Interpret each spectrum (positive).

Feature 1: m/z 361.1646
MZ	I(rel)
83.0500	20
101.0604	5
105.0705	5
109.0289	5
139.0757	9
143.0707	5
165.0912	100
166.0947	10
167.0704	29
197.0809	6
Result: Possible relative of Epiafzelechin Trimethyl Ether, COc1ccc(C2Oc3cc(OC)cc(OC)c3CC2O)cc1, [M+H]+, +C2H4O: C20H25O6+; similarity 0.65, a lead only. By mass alone: 143.0707 C7H11O3+, 109.0289 C6H5O2+, 105.0705 C8H9+, 83.0500 C5H7O+. Elutes at 6.7 min.

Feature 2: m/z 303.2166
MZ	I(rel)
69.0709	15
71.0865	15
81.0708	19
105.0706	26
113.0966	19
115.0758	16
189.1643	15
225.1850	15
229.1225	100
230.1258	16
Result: By mass alone: 115.0758 C6H11O2+, 113.0966 C7H13O+, 105.0706 C8H9+, 81.0708 C6H9+, 71.0865 C5H11+. Elutes at 6.8 min.

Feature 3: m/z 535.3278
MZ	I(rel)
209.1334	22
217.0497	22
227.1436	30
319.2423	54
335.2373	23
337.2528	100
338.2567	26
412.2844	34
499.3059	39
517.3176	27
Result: Tentative formulas, best first: C31H43N4O4+ (score 0.28, explains 89%). Precursor loses H2O to 517.3176. Elutes at 6.8 min.

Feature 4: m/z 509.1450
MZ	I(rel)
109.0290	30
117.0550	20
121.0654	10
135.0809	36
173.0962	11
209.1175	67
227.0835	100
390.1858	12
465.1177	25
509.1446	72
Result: By mass alone: 135.0809 C9H11O+, 121.0654 C8H9O+, 117.0550 C5H9O3+, 109.0290 C6H5O2+. Elutes at 6.8 min.

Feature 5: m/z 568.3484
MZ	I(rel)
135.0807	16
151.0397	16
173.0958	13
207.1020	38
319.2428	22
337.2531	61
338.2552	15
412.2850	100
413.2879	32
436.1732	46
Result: Unknown. Elutes at 6.8 min.

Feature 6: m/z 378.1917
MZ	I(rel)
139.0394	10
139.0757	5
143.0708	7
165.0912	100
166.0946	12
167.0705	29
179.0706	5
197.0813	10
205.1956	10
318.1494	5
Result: Best ion formula, uncertain: C20H28NO6+. Elutes at 6.8 min.
Peak formulas, by exact mass: m/z 205.1956 C15H25+ | m/z 197.0813 C10H13O4+ | m/z 179.0706 C10H11O3+ | m/z 167.0705 C9H11O3+ | m/z 165.0912 C10H13O2+ | m/z 143.0708 C7H11O3+ | m/z 139.0757 C8H11O2+ | m/z 139.0394 C7H7O3+

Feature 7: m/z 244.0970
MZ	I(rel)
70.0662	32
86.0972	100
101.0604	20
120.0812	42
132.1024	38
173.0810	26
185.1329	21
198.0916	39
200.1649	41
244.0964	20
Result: Best ion formula, uncertain: C14H14NO3+. Elutes at 6.9 min.

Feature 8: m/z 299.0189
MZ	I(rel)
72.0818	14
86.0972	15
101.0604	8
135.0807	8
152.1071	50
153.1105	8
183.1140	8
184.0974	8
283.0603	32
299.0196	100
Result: By mass alone: 101.0604 C5H9O2+, 86.0972 C5H12N+, 72.0818 C4H10N+. Often a marker: 86.0972 (leucine or isoleucine immonium); isomers are possible. Elutes at 6.9 min.

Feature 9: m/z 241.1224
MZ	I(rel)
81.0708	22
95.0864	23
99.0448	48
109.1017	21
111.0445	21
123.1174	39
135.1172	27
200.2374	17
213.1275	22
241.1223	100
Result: Precursor loses CO to 213.1275. By mass alone: 135.1172 C10H15+, 123.1174 C9H15+, 111.0445 C6H7O2+, 109.1017 C8H13+, 99.0448 C5H7O2+, 95.0864 C7H11+, 81.0708 C6H9+. Elutes at 6.9 min.

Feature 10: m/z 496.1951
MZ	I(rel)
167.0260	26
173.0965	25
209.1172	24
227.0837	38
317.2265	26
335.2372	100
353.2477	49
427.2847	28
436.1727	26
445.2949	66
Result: Reads as calcium adduct ion (CaC18H36N2O11+). Elutes at 7.0 min.

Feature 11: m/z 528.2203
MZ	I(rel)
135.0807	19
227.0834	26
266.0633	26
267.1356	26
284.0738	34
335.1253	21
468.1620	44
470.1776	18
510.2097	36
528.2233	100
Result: Best ion formula, uncertain: C26H35NNaO9+. Another ion of the same compound would help confirm this. Elutes at 7.0 min.
Peak formulas, by exact mass: m/z 528.2233 C26H35NNaO9+ precursor | m/z 510.2097 C26H33NNaO8+ (H2O lost) | m/z 335.1253 C19H20NaO4+ | m/z 284.0738 C10H15NNaO7+ | m/z 267.1356 C16H20NaO2+ | m/z 266.0633 C10H13NNaO6+ | m/z 135.0807 C9H11O+

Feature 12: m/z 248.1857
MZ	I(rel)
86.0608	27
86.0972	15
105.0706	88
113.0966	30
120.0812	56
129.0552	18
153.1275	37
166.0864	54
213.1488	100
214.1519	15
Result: Best ion formula, uncertain: C12H26NO4+. Elutes at 7.1 min.
Peak formulas, by exact mass: m/z 213.1488 C12H21O3+ (H2O + NH3 lost) | m/z 153.1275 C10H17O+ (C2H9NO3 lost) | m/z 129.0552 C6H9O3+ | m/z 120.0812 C8H10N+ | m/z 113.0966 C7H13O+ | m/z 105.0706 C8H9+ | m/z 86.0972 C5H12N+ | m/z 86.0608 C4H8NO+

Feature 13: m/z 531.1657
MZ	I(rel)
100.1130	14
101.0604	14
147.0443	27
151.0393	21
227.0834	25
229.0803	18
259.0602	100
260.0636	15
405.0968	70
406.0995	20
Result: By mass alone: 101.0604 C5H9O2+, 100.1130 C6H14N+. Elutes at 7.1 min.

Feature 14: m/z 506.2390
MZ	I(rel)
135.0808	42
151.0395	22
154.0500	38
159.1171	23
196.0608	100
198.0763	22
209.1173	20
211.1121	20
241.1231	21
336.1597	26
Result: C26H36NO9+; most likely C26H35NO9 as [M+H]+. No structure assigned. Elutes at 7.1 min.
Peak formulas, by exact mass: m/z 241.1231 C16H17O2+ | m/z 211.1121 C15H15O+ | m/z 209.1173 C12H17O3+ | m/z 198.0763 C9H12NO4+ | m/z 196.0608 C9H10NO4+ | m/z 159.1171 C12H15+ | m/z 154.0500 C7H8NO3+ | m/z 151.0395 C8H7O3+ | m/z 135.0808 C9H11O+

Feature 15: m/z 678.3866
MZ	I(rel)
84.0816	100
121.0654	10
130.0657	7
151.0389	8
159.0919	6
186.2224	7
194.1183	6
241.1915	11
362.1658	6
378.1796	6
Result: By mass alone: 159.0919 C10H11N2+, 130.0657 C9H8N+, 121.0654 C8H9O+, 84.0816 C5H10N+. Often a marker: 84.0816 (lysine or pipecolate immonium); isomers are possible. Elutes at 7.1 min.

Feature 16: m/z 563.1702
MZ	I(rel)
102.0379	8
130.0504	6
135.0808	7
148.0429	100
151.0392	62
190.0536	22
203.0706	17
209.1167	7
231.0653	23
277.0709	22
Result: By mass alone: 135.0808 C9H11O+, 130.0504 C5H8NO3+. Elutes at 7.1 min.

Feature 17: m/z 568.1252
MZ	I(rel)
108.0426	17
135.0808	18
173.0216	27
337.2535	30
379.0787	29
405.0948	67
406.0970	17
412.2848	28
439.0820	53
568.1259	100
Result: By mass alone: 135.0808 C9H11O+. Elutes at 7.2 min.

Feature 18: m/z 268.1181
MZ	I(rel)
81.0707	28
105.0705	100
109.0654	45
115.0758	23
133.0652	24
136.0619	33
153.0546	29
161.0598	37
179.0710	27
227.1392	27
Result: Best ion formula, uncertain: C13H18NO5+. Elutes at 7.2 min.
Peak formulas, by exact mass: m/z 179.0710 C10H11O3+ (C3H7NO2 lost) | m/z 161.0598 C10H9O2+ | m/z 153.0546 C8H9O3+ | m/z 133.0652 C9H9O+ | m/z 115.0758 C6H11O2+ | m/z 109.0654 C7H9O+ | m/z 105.0705 C8H9+ | m/z 81.0707 C6H9+

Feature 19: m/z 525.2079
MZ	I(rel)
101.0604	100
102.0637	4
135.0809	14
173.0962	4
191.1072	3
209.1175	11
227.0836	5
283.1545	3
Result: Tentative formulas, best first: C25H37N2O6S2+ (score 0.14, explains 94%). By mass alone: 135.0809 C9H11O+, 101.0604 C5H9O2+. Elutes at 7.2 min.

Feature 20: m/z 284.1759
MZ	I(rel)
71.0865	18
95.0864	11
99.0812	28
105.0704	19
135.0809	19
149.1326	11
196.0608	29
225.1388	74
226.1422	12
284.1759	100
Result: By mass alone: 149.1326 C11H17+, 135.0809 C9H11O+, 105.0704 C8H9+, 99.0812 C6H11O+, 95.0864 C7H11+, 71.0865 C5H11+. Elutes at 7.2 min.

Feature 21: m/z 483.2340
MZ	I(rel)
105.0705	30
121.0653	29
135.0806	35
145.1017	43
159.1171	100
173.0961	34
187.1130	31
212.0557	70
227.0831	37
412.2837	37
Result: By mass alone: 159.1171 C12H15+, 145.1017 C11H13+, 121.0653 C8H9O+, 105.0705 C8H9+. Elutes at 7.2 min.

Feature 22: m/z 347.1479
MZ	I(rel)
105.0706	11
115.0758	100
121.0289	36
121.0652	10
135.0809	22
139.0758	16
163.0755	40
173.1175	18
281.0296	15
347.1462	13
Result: Tentative formulas, best first: C19H23O6+ (score 0.48, explains 81%). By mass alone: 135.0809 C9H11O+, 121.0652 C8H9O+, 115.0758 C6H11O2+, 105.0706 C8H9+. Elutes at 7.2 min.

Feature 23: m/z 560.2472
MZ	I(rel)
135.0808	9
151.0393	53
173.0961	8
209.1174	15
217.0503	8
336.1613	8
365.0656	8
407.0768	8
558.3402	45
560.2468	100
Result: By mass alone: 135.0808 C9H11O+. Elutes at 7.2 min.

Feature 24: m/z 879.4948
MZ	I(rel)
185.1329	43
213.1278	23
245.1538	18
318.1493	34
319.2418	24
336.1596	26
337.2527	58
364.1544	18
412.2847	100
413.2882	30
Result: No annotation. Elutes at 7.3 min.

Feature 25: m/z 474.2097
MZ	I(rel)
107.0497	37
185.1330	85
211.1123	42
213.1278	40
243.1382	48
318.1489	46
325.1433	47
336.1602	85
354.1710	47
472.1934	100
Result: Tentative formulas, best first: C23H33NNaO8+ (score 0.21, explains 100%). By mass alone: 107.0497 C7H7O+. Elutes at 7.3 min.

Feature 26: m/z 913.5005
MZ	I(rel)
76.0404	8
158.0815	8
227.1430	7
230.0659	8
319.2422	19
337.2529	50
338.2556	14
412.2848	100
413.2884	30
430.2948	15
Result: By mass alone: 76.0404 C2H6NO2+. Elutes at 7.3 min.

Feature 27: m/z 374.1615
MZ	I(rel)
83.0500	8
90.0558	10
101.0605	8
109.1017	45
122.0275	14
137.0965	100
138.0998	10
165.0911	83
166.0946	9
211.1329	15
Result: By mass alone: 137.0965 C9H13O+, 109.1017 C8H13+, 101.0605 C5H9O2+, 90.0558 C3H8NO2+, 83.0500 C5H7O+. Elutes at 7.3 min.

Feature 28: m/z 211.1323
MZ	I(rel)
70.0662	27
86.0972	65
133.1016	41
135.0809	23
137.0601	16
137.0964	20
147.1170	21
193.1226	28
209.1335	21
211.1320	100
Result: Precursor loses H2O to 193.1226, CH2O2 + H2O to 147.1170. By mass alone: 147.1170 C11H15+, 135.0809 C9H11O+, 133.1016 C10H13+, 86.0972 C5H12N+. Often a marker: 86.0972 (leucine or isoleucine immonium); isomers are possible. Elutes at 7.3 min.

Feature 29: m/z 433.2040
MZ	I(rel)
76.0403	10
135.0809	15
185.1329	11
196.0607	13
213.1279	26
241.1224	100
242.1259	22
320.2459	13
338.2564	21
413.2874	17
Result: By mass alone: 135.0809 C9H11O+, 76.0403 C2H6NO2+. Elutes at 7.4 min.

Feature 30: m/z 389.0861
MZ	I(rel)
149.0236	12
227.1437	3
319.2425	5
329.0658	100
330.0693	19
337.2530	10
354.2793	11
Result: Tentative formulas, best first: C20H16ClF2N2O2+ (score 0.15, explains 68%). Precursor loses C2H4O2 to 329.0658. Elutes at 7.4 min.

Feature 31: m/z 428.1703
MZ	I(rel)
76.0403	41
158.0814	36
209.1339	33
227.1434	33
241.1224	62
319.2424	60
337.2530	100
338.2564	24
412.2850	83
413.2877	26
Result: By mass alone: 76.0403 C2H6NO2+. Elutes at 7.4 min.

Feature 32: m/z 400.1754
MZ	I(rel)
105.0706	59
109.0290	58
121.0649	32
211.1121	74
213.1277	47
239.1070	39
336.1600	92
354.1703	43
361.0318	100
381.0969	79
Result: C22H26NO6+; most likely C22H25NO6 as [M+H]+. No structure assigned. Elutes at 7.5 min.
Peak formulas, by exact mass: m/z 354.1703 C21H24NO4+ (CH2O2 lost) | m/z 336.1600 C21H22NO3+ (CH2O2 + H2O lost) | m/z 239.1070 C16H15O2+ | m/z 213.1277 C15H17O+ | m/z 211.1121 C15H15O+ | m/z 121.0649 C8H9O+ | m/z 109.0290 C6H5O2+ | m/z 105.0706 C8H9+

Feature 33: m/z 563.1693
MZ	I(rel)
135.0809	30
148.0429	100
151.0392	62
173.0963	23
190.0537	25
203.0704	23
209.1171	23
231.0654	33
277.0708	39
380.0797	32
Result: Tentative formulas, best first: C26H31N2O10S+ (score 0.34, explains 93%). By mass alone: 135.0809 C9H11O+. Elutes at 7.6 min.

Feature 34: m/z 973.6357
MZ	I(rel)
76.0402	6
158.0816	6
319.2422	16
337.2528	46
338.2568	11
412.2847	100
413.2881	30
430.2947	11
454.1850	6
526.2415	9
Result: By mass alone: 158.0816 C7H12NO3+, 76.0402 C2H6NO2+. Elutes at 7.6 min.

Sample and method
Organism: Fusarium fujikuroi
Acquired on: Q Exactive
This injection: material: culture extract; medium: low-nitrogen ICI medium (6 mM NH4NO3); treatment: unconditioned medium control
Project: Fusarium
Tags: Co-Culture 10% ICI 100% ICI
Repository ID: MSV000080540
